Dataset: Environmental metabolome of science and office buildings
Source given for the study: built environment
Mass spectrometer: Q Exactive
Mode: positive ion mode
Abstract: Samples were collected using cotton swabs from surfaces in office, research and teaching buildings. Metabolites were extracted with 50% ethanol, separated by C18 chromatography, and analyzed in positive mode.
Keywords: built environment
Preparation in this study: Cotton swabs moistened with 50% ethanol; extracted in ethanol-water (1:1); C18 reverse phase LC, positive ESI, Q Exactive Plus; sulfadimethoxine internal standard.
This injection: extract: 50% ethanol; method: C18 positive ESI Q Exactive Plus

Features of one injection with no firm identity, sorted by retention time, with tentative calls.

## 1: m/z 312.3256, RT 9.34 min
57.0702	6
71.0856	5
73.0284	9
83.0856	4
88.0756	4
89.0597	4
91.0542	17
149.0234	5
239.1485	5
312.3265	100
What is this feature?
The ion is C20H42NO+. Possibly formed in the source.

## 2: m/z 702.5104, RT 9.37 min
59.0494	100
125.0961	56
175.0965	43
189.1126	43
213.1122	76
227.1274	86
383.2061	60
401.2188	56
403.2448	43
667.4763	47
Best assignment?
Small ions: 59.0494 C3H7O+. Formula: undetermined. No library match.

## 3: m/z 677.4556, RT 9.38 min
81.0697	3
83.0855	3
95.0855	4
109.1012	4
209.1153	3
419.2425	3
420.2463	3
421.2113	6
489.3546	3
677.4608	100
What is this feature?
Small ions: 109.1012 C8H13+, 95.0855 C7H11+, 83.0855 C6H11+, 81.0697 C6H9+. Formula: undetermined. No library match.

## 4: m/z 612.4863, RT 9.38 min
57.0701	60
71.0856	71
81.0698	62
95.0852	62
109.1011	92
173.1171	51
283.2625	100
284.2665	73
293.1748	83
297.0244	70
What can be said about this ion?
Small ions: 173.1171 C9H17O3+, 109.1011 C8H13+, 95.0852 C7H11+, 81.0698 C6H9+, 71.0856 C5H11+, 57.0701 C4H9+. Formula: undetermined. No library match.

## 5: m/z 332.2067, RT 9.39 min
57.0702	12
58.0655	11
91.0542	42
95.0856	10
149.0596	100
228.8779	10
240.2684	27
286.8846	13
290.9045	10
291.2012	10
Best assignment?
Best ion formula, uncertain: C16H30NO6+. This spectrum alone may not be enough to confirm it. Estimated probability 0.65.
Fragment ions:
- m/z 57.0702 C4H9+
- m/z 58.0655 C3H8N+
- m/z 91.0542 C7H7+
- m/z 95.0856 C7H11+
- m/z 149.0596 C9H9O2+

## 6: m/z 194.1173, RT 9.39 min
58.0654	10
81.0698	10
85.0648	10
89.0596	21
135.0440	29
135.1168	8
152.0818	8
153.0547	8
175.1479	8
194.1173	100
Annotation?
C11H16NO2+; most likely C11H15NO2 as [M+H]+. No structure assigned. Estimated probability 0.81.
Possible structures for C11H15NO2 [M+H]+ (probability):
- 1-isocyanato-3-methyl-2-oxatricyclo[3.3.1.13,7]decane, CC12CC3CC(C1)CC(N=C=O)(C3)O2, p=0.08
- 2-oxa-4-azatetracyclo[6.3.1.16,10.01,5]tridecan-3-one, O=C1NC2C3CC4CC(C3)CC2(C4)O1, p=0.05
- something else, p=0.87
Fragment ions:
- m/z 58.0654 C3H8N+
- m/z 81.0698 C6H9+
- m/z 85.0648 C5H9O+
- m/z 135.0440 C8H7O2+ loss of C3H9N
- m/z 135.1168 C10H15+ loss of CHNO2
- m/z 194.1173 C11H16NO2+ precursor

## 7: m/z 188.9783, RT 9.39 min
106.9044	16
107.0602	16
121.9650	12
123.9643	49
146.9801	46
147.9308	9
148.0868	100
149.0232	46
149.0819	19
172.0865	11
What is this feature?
Formula: undetermined. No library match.

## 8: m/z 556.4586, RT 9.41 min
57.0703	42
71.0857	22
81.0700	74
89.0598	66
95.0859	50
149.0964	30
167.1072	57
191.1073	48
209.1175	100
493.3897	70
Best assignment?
C32H62NO6+; most likely C32H58O6 as [M+NH4]+. No structure assigned. Estimated probability 0.89.
Fragment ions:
- m/z 57.0703 C4H9+
- m/z 71.0857 C5H11+
- m/z 81.0700 C6H9+
- m/z 95.0859 C7H11+
- m/z 149.0964 C10H13O+
- m/z 167.1072 C10H15O2+
- m/z 191.1073 C12H15O2+
- m/z 209.1175 C12H17O3+
- m/z 493.3897 C30H53O5+ loss of C2H9NO

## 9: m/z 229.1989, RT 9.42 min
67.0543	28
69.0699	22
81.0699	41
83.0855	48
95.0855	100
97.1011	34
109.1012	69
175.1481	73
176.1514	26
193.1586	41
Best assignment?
The ion is C13H26NO2+. What was isolated is the M+1 isotope of that ion. Estimated probability 0.98.

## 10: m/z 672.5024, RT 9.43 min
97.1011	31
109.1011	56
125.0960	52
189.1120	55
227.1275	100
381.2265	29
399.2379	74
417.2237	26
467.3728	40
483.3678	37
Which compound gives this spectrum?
Best ion formula, uncertain: C37H70NO9+.
Fragment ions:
- m/z 97.1011 C7H13+
- m/z 109.1011 C8H13+
- m/z 189.1120 C9H17O4+
- m/z 227.1275 C12H19O4+
- m/z 399.2379 C21H35O7+
- m/z 467.3728 C28H51O5+
- m/z 483.3678 C28H51O6+

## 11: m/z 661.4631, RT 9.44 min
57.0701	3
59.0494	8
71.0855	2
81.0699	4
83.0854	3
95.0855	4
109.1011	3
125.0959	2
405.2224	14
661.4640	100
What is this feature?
Best ion formula, uncertain: C37H66NaO8+. Estimated probability 0.59.
Fragment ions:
- m/z 57.0701 C4H9+
- m/z 59.0494 C3H7O+
- m/z 71.0855 C5H11+
- m/z 81.0699 C6H9+
- m/z 83.0854 C6H11+
- m/z 95.0855 C7H11+
- m/z 109.1011 C8H13+
- m/z 661.4640 C37H66NaO8+ precursor

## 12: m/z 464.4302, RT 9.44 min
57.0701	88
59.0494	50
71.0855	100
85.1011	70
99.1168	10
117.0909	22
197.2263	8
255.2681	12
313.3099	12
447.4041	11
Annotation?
[M+NH4]+ of C26H54O5; a weak lead is 2-[2-[2-(2-octadecoxyethoxy)ethoxy]ethoxy]ethanol, CCCCCCCCCCCCCCCCCCOCCOCCOCCOCCO or something close to it. Class: Organooxygen compounds. Estimated probability 0.52.
Possible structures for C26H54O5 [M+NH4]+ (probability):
- 2-[2-[2-(2-octadecoxyethoxy)ethoxy]ethoxy]ethanol, CCCCCCCCCCCCCCCCCCOCCOCCOCCOCCO, p=0.42
- something else, p=0.58
Fragment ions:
- m/z 57.0701 C4H9+
- m/z 59.0494 C3H7O+
- m/z 71.0855 C5H11+
- m/z 85.1011 C6H13+
- m/z 99.1168 C7H15+
- m/z 117.0909 C6H13O2+
- m/z 197.2263 C14H29+
- m/z 255.2681 C17H35O+
- m/z 447.4041 C26H55O5+ loss of NH3

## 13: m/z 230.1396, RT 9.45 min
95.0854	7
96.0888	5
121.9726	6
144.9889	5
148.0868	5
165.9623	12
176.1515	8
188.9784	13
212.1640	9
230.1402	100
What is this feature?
The ion is C12H16N5+. A better scan would help confirm this.

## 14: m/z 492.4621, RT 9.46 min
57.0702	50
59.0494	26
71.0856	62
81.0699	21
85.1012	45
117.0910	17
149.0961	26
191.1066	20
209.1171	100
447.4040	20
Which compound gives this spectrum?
C28H62NO5+; most likely C28H58O5 as [M+NH4]+. No structure assigned. A better scan would help confirm this. Estimated probability 0.71.
Possible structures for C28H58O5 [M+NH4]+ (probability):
- 2-[2-[2-(2-icosoxyethoxy)ethoxy]ethoxy]ethanol, CCCCCCCCCCCCCCCCCCCCOCCOCCOCCOCCO, p=0.29
- something else, p=0.71
Fragment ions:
- m/z 57.0702 C4H9+
- m/z 59.0494 C3H7O+
- m/z 71.0856 C5H11+
- m/z 81.0699 C6H9+
- m/z 85.1012 C6H13+
- m/z 117.0910 C6H13O2+
- m/z 149.0961 C10H13O+
- m/z 447.4040 C26H55O5+ loss of C2H7N

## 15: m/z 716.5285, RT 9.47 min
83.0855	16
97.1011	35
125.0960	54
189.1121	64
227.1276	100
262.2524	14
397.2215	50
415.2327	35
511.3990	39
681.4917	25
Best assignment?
Best ion formula, uncertain: C39H74NO10+.
Fragment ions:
- m/z 83.0855 C6H11+
- m/z 97.1011 C7H13+
- m/z 189.1121 C9H17O4+
- m/z 227.1276 C12H19O4+
- m/z 262.2524 C18H32N+
- m/z 415.2327 C21H35O8+
- m/z 511.3990 C30H55O6+
- m/z 681.4917 C39H69O9+ loss of H2O + NH3
